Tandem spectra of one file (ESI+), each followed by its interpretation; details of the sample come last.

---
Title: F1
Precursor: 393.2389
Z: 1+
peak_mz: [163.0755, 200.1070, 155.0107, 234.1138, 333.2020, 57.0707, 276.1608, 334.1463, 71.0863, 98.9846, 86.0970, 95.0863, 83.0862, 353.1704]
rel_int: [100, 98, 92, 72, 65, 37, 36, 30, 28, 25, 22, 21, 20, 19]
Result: Small ions: 95.0863 C7H11+, 86.0970 C5H12N+, 83.0862 C6H11+, 71.0863 C5H11+, 57.0707 C4H9+. Commonly read as 86.0970 (leucine or isoleucine immonium), though other structures fit. RT = 12.3 min

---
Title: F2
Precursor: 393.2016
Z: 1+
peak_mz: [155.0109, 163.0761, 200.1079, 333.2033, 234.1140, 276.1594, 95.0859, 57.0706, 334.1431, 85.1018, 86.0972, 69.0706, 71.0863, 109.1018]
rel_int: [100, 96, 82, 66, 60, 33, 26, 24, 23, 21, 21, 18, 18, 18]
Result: Best ion formula, uncertain: C20H29N2O6+. This scan alone may not settle the call. RT = 12.3 min.
Assigned peaks: m/z 57.0706 C4H9+; m/z 69.0706 C5H9+; m/z 71.0863 C5H11+; m/z 85.1018 C6H13+; m/z 86.0972 C5H12N+; m/z 95.0859 C7H11+; m/z 109.1018 C8H13+; m/z 163.0761 C10H11O2+; m/z 200.1079 C13H14NO+; m/z 234.1140 C13H16NO3+; m/z 334.1431 C18H22O6+•

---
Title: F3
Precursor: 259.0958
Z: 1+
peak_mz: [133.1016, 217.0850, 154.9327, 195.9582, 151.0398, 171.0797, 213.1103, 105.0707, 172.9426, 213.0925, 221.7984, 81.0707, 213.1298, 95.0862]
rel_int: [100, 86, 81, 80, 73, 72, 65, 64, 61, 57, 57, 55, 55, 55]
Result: Best ion formula, uncertain: C15H15O4+. RT = 12.3 min

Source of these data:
Source given for the study: cereal vinegar sediment (food)
Mass spectrometer: Q Exactive HF-X
Sample metadata: method: positive mode, HSS T3, Q Exactive HF-X; extract: 80% methanol; material: cereal vinegar sediment
Study: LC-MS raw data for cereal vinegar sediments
Keywords: cereal vinegar sediment, LC-MS
MassIVE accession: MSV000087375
